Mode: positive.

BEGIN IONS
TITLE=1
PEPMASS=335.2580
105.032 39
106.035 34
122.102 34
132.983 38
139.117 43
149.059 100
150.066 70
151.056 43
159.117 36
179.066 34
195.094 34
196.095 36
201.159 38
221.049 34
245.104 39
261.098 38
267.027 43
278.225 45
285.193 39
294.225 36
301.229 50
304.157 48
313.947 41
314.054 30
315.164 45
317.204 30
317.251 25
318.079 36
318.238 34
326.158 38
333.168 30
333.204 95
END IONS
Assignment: Best ion formula, uncertain: C21H35O3+. Retention 5.3 min.

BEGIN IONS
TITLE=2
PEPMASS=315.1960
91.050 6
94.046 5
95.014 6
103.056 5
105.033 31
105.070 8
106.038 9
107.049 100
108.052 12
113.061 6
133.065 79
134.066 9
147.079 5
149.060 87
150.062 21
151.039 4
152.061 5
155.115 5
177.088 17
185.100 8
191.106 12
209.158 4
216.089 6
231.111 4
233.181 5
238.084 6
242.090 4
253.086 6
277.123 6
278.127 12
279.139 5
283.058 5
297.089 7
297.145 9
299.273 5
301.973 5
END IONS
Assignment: Best ion formula, uncertain: C20H27O3+. A better scan would help confirm this. Retention 3.6 min.
Fragment ions: 105.033 C7H5O+; 105.070 C8H9+; 107.049 C7H7O+; 133.065 C9H9O+; 147.079 C10H11O+; 149.060 C9H9O2+; 151.039 C8H7O3+; 177.088 C11H13O2+; 191.106 C12H15O2+
Ranked candidates for C20H26O3 [M+H]+: Estradiol acetate, CC(=O)Oc1ccc2c(c1)CCC1C2CCC2(C)C(O)CCC12 (0.15); other (0.85)

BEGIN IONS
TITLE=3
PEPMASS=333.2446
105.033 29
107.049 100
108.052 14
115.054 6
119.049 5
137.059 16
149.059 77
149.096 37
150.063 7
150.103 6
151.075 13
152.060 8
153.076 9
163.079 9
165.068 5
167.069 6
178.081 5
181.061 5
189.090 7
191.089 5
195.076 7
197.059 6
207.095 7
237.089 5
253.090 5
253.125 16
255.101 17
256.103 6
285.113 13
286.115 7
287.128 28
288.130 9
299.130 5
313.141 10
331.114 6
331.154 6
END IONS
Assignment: Best ion formula, uncertain: C21H33O3+. Retention 2.8 min.
Fragment ions: 105.033 C7H5O+; 107.049 C7H7O+; 115.054 C9H7+; 119.049 C8H7O+; 137.059 C8H9O2+; 149.059 C9H9O2+; 149.096 C10H13O+; 151.075 C9H11O2+; 165.068 C13H9+; 167.069 C9H11O3+; 189.090 C12H13O2+

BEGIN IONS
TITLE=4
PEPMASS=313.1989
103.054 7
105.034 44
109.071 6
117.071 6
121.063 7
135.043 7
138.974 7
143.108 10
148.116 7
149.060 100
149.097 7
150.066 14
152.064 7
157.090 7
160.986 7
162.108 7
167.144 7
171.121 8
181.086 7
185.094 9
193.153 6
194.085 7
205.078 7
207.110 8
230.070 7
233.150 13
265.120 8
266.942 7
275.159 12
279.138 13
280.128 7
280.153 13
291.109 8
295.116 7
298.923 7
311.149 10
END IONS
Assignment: Best ion formula, uncertain: C17H29O5+. A better scan would help confirm this. Retention 3.4 min.
Fragment ions: 103.054 C8H7+; 105.034 C7H5O+; 117.071 C9H9+; 121.063 C8H9O+; 135.043 C8H7O2+; 149.060 C9H9O2+; 167.144 C11H19O+; 181.086 C10H13O3+; 233.150 C15H21O2+ loss of C2H8O3
Ranked candidates for C17H28O5 [M+H]+: Arteether, CCOC1OC2OC3(C)CCC4C(C)CCC(C1C)C24OO3 (0.18); other (0.82)

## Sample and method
Species: Homo sapiens
Instrument: maXis
Preparation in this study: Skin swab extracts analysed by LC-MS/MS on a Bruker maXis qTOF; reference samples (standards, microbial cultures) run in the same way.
Sample: material: skin swab
Data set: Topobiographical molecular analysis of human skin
